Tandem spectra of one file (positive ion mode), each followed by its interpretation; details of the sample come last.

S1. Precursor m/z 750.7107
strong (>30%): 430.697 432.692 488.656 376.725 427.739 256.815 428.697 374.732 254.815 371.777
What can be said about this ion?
Ion formula probably C51H92NO2+. Some main peaks are unassigned, so the spectrum may be mixed. RT 625 s.

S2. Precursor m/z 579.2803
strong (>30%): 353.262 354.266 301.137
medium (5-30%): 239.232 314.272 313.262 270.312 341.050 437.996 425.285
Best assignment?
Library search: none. Ranked ion formulas (unconfirmed): C31H39N4O7+, score 0.10. RT 398 s.

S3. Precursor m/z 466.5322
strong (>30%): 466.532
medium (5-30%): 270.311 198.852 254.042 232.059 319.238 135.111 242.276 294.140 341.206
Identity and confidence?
Ion formula probably C32H68N+. This scan alone may not settle the call. RT 554 s.

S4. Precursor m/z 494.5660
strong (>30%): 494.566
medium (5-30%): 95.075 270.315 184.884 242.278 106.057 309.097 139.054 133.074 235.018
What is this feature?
Ion formula probably C34H72N+. This scan alone may not settle the call. RT 589 s.

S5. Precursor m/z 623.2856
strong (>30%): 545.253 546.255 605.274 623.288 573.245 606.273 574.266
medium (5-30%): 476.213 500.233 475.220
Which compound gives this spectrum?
Ion formula probably C36H39N4O6+. Class: Tetrapyrroles and derivatives. Confidence 0.61. RT 513 s.
Assigned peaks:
476.213 = C34H26N3+
500.233 = C33H30N3O2+
545.253 = C34H33N4O3+
546.255 = C31H36N3O6+
605.274 = C36H37N4O5+
623.288 = precursor

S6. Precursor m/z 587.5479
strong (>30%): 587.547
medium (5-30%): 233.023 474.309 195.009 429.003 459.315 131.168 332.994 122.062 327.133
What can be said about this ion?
Ion formula probably C36H72N2NaO2+. This ion alone may not settle the call. RT 631 s.

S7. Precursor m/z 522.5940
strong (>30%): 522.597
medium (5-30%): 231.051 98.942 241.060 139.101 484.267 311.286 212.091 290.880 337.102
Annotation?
Ion formula probably C36H76N+. This scan alone may not settle the call. Some main peaks are unassigned, so the spectrum may be mixed. RT 642 s.

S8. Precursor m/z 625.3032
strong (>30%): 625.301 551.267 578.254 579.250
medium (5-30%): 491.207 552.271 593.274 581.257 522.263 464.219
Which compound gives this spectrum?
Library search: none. No confident formula. Losses from the precursor: CH4O to 593.274. RT 566 s.

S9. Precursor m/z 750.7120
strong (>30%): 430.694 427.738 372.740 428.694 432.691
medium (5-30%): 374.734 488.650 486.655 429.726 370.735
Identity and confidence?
Ion formula probably C51H92NO2+. Some main peaks are unassigned, so the spectrum may be mixed. RT 604 s.

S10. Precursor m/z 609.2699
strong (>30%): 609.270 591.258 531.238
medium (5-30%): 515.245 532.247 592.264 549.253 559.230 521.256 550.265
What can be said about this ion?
Ion formula probably C35H37N4O6+. This scan alone may not settle the call. Confidence 0.82. RT 476 s.
Assigned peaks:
521.256 = C32H33N4O3+
531.238 = C33H31N4O3+
549.253 = C33H33N4O4+
559.230 = C34H31N4O4+
591.258 = C35H35N4O5+
609.270 = precursor

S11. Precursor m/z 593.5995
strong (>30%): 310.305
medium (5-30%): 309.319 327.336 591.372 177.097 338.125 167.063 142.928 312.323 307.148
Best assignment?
Ion formula probably C38H77N2O2+. Some main peaks are unassigned, so the spectrum may be mixed. RT 640 s.

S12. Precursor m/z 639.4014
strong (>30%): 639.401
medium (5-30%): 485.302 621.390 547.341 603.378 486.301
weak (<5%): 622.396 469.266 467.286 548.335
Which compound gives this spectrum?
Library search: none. No confident formula. Losses from the precursor: H2O to 621.390, 2 H2O to 603.378, C3H9NO2 to 548.335. RT 416 s.

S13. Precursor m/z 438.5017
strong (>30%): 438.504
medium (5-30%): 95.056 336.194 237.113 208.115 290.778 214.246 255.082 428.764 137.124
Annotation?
Ion formula probably C30H64N+. This scan alone may not settle the call. RT 529 s.

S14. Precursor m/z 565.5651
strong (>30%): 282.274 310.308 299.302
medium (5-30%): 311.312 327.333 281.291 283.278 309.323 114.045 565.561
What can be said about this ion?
Ion formula probably C36H73N2O2+. Some main peaks are unassigned, so the spectrum may be mixed. RT 632 s.

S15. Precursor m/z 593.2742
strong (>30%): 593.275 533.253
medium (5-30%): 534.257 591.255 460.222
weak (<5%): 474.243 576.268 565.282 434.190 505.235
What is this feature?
Ion formula probably C35H37N4O5+. This scan alone may not settle the call. Confidence 0.76. RT 485 s.
Assigned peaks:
460.222 = C27H30N3O4+
533.253 = C33H33N4O3+
565.282 = C34H37N4O4+
593.275 = precursor

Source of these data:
Source: Porites
MS platform: maXis
Study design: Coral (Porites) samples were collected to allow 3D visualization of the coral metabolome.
Material: coral tissue
Project: 3D Coral Metabolomics
Keywords: coral
